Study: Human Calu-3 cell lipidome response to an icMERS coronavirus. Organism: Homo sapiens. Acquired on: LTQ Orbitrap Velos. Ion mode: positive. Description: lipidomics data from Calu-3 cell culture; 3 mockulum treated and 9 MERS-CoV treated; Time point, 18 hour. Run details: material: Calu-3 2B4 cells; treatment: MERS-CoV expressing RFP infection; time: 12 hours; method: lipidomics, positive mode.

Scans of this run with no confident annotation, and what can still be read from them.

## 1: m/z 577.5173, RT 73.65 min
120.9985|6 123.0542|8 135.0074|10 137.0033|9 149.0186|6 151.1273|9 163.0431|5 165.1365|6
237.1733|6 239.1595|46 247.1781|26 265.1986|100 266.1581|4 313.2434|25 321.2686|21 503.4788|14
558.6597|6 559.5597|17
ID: Tentative composition C37H69O4+. This scan alone may not settle the call. Much of the strong signal is not assigned to this ion.

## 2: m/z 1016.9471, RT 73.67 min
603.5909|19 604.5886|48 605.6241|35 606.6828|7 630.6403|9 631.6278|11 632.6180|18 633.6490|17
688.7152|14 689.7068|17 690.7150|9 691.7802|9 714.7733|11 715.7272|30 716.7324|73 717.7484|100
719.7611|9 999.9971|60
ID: Ion formula C65H124NO6+; adduct and structure open. What was isolated is the M+2 isotope of that ion.

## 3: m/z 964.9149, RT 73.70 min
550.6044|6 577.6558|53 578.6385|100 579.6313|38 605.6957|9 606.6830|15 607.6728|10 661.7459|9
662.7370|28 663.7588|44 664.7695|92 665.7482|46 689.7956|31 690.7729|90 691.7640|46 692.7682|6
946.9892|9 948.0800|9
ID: Tentative composition C61H120NO6+. What was isolated is the M+2 isotope of that ion.

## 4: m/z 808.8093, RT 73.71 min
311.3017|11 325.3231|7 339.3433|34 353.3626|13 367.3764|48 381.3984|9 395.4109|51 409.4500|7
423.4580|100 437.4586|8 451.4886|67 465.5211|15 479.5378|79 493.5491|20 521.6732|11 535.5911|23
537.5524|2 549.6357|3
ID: Tentative composition C52H106NO4+. This scan alone may not settle the call.

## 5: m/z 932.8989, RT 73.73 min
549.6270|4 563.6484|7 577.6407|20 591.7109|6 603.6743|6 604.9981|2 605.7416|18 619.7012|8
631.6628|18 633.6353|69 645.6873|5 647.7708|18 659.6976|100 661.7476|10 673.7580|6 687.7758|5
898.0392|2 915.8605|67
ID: Tentative composition C60H118NO5+. This scan alone may not settle the call.

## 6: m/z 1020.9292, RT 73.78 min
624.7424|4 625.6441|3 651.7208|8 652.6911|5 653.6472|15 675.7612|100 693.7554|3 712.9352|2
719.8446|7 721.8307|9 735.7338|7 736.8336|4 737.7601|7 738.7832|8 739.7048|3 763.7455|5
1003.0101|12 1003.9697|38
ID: Tentative composition C67H122NO5+. Confidence 0.54.
Annotated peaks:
  653.6472: C45H83NO+•
  738.7832: C52H100N+

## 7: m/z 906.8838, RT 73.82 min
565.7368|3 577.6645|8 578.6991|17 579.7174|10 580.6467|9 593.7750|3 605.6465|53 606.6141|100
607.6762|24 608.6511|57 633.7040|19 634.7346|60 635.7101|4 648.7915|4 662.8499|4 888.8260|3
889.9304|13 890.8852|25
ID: Tentative composition C58H116NO5+. This scan alone may not settle the call.

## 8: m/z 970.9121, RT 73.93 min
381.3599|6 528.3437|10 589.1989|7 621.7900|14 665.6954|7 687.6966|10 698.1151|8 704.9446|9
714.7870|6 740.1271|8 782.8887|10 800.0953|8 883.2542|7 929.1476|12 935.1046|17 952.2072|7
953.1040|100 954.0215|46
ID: Tentative composition C63H120NO5+. This scan alone may not settle the call.

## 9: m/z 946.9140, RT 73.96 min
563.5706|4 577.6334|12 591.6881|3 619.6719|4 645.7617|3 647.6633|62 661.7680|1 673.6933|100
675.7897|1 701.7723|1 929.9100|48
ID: Tentative composition C61H120NO5+. This scan alone may not settle the call.

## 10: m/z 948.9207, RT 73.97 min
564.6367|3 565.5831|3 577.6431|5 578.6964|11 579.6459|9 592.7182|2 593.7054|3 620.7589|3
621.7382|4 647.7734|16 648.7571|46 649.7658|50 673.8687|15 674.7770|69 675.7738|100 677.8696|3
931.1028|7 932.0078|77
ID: Tentative composition C61H120NO5+. What was isolated is the M+2 isotope of that ion.

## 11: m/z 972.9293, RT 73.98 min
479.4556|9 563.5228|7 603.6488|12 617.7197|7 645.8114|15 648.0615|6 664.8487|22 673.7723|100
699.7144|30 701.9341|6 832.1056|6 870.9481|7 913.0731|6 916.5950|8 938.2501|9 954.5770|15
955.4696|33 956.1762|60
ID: Tentative composition C63H122NO5+. This scan alone may not settle the call.

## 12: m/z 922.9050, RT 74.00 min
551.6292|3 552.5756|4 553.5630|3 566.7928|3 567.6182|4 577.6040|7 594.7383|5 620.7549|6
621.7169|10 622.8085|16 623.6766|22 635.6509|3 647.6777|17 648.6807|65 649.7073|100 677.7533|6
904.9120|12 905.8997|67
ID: Tentative composition C59H118NO5+. What was isolated is the M+2 isotope of that ion.

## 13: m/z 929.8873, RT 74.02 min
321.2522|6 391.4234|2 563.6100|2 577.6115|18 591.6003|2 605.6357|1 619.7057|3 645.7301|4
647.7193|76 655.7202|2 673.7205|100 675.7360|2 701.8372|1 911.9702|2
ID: Tentative composition C61H117O5+. This ion alone may not settle the call. Confidence 0.66.
Annotated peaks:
  673.7205: C47H93O+

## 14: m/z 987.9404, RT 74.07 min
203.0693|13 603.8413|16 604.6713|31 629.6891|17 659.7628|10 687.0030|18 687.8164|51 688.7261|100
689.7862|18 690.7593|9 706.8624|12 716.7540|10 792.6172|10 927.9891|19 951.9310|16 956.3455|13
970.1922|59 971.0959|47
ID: Tentative composition C63H123N2O5+. This ion alone may not settle the call.

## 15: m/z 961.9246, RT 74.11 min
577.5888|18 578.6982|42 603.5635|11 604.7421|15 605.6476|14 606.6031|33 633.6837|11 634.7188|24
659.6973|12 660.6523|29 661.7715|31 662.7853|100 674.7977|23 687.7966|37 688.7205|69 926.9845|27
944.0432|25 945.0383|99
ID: Tentative composition C61H121N2O5+. This ion alone may not settle the call.
